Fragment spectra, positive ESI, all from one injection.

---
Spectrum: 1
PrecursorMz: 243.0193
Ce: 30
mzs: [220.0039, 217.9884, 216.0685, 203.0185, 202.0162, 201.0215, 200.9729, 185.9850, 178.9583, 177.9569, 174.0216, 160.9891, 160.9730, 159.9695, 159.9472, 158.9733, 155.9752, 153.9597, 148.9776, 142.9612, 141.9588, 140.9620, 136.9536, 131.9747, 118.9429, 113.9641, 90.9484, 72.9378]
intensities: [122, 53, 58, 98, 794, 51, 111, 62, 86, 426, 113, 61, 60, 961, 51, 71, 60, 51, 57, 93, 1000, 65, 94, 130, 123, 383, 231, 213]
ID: Likely inorganic or metal-containing ion. Elutes at 672 s.

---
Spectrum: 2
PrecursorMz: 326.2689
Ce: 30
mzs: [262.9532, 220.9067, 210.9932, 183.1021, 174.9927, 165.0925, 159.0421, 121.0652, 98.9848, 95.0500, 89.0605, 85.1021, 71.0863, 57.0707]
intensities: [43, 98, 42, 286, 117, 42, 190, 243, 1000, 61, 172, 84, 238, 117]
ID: Tentative composition C19H36NO3+. The call may need more than this one scan. Much of the strong signal is not assigned to this ion. Elutes at 691 s.

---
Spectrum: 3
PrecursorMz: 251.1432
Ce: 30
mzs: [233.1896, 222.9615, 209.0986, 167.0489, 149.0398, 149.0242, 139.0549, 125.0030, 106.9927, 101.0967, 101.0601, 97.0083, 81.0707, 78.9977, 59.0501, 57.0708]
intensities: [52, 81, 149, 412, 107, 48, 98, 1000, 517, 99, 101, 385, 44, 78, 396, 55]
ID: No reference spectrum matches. Formula: undetermined. Elutes at 695 s.

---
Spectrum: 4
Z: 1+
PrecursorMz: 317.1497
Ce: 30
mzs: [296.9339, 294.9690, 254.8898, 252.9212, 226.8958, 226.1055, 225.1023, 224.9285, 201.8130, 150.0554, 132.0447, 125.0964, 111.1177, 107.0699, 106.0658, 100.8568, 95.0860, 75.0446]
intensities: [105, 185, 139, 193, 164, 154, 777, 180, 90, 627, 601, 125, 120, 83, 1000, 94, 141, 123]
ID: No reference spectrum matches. Tentative formulas, best first: C17H21N2O4+ (53% of fragment height). The first would be C17H20N2O4 as [M+H]+. Assuming C17H21N2O4+: main product ions: 225.1023 C14H13N2O+, 150.0554 C8H8NO2+, 132.0447 C8H6NO+, 125.0964 C8H13O+, 111.1177 C8H15+, 106.0658 C7H8N+, 95.0860 C7H11+, 75.0446 C3H7O2+. Elutes at 689 s.

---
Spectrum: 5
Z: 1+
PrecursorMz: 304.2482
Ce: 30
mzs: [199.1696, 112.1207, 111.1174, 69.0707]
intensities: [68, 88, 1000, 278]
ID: [M+NH4]+ of C16H30O4, probably 2,2,4-Trimethyl-1,3-pentadienol diisobutyrate, CC(C)C(=O)OCC(C)(C)C(OC(=O)C(C)C)C(C)C. Likely class: Carboxylic acids and derivatives. Elutes at 678 s.
Assigned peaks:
  69.0707 C5H9+
  111.1174 C8H15+
  199.1696 C12H23O2+
Chance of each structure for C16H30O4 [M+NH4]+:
  2,2,4-Trimethyl-1,3-pentadienol diisobutyrate, CC(C)C(=O)OCC(C)(C)C(OC(=O)C(C)C)C(C)C (0.87)
  (3-butanoyloxy-2,2,4-trimethylpentyl) butanoate, CCCC(=O)OCC(C)(C)C(OC(=O)CCC)C(C)C (0.04)
  something else (0.09)

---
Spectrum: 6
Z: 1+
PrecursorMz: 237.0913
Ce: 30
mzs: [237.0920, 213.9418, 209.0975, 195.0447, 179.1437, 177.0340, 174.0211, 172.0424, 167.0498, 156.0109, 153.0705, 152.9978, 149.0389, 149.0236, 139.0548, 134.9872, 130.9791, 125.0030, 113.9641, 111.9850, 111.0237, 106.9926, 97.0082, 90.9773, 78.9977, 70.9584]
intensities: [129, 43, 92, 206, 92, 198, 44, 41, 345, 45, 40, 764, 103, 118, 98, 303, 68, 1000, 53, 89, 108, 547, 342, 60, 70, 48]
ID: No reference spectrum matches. Formula: undetermined. Mass differences fit C3H6 to 195.0447. Elutes at 700 s.

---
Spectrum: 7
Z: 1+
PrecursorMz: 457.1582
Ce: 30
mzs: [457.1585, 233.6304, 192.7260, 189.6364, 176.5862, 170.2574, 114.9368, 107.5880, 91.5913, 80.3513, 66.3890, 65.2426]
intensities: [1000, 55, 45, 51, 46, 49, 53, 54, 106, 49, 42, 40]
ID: Ion formula C21H26N2NaO8+; adduct and structure open. Another ion of the same compound would help confirm this. Elutes at 699 s.

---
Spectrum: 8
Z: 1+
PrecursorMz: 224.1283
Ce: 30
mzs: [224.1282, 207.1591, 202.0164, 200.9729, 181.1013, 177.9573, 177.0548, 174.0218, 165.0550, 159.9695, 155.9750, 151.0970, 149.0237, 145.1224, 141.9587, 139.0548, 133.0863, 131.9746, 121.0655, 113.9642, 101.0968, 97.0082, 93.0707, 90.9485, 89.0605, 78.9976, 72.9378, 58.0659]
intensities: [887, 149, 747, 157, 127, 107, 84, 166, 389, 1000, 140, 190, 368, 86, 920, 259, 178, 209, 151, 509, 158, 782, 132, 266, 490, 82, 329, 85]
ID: Tentative composition C12H18NO3+. The call may need more than this one scan. Much of the strong signal is not assigned to this ion. Elutes at 701 s.

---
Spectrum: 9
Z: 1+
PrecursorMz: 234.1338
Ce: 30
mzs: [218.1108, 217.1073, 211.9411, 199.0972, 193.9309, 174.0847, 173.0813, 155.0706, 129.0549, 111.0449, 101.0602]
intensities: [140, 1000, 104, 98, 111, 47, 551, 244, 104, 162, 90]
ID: [M+NH4]+ of C10H16O5; probably Lactone G (AA-DEG), O=C1CCCCC(=O)OCCOCCO1 or a near isomer. Elutes at 697 s.
Assigned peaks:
  101.0602 C5H9O2+
  111.0449 C6H7O2+
  129.0549 C6H9O3+
  155.0706 C8H11O3+ loss of C2H9NO2
  173.0813 C8H13O4+ loss of C2H7NO
  199.0972 C10H15O4+ loss of H2O + NH3
  217.1073 C10H17O5+ loss of NH3
Chance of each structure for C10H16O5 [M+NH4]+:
  Lactone G (AA-DEG), O=C1CCCCC(=O)OCCOCCO1 (0.42)
  something else (0.58)

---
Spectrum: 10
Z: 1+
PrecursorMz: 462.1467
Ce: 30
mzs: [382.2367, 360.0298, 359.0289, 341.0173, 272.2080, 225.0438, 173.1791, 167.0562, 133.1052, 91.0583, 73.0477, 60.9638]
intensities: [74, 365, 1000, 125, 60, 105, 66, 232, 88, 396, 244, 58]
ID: Likely siloxane background ion. Elutes at 684 s.

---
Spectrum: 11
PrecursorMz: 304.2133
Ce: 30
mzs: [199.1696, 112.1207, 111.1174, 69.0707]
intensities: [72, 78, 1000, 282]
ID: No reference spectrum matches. Formula: undetermined. The spectrum may be mixed. Elutes at 681 s.

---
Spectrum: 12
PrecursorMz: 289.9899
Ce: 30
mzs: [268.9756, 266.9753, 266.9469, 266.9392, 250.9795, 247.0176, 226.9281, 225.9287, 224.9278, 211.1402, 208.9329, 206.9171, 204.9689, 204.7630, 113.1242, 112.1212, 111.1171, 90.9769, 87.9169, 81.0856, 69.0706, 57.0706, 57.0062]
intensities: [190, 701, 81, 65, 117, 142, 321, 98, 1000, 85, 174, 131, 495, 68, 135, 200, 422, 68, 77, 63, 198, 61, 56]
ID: Likely inorganic or metal-containing ion. Elutes at 687 s.

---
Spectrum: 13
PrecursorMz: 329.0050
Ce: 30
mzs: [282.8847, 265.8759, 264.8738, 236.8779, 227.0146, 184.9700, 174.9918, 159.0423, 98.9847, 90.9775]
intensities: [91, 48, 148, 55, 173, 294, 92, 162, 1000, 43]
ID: Likely inorganic or metal-containing ion. A better scan would help confirm this. The spectrum may be mixed. Elutes at 691 s.

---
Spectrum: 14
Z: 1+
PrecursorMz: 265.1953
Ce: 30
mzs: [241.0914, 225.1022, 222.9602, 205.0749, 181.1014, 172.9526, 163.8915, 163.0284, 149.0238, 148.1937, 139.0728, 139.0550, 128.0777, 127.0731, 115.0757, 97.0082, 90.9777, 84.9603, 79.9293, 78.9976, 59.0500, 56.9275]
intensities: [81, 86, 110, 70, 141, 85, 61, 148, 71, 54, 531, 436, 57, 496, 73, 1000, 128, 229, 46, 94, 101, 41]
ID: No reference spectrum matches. Formula: undetermined. Elutes at 684 s.

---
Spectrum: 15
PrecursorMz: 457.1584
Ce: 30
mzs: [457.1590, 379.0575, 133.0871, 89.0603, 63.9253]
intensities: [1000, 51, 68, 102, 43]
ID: Ion C21H26N2NaO8+, likely [M+Na]+ of C21H26N2O8; structure open. Likely class: Benzene and substituted derivatives. Another ion of the same compound would help confirm this. Elutes at 682 s.
Assigned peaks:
  89.0603 C4H9O2+
  133.0871 C6H13O3+
  457.1590 C21H26N2NaO8+ (precursor)

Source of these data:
Organism listed for the study: Reticulitermes speratus
Instrument: Q Exactive
Run details: tissue: Worker midgut content; isolate: WMC_MT548; organism: Reticulitermes speratus
Accession: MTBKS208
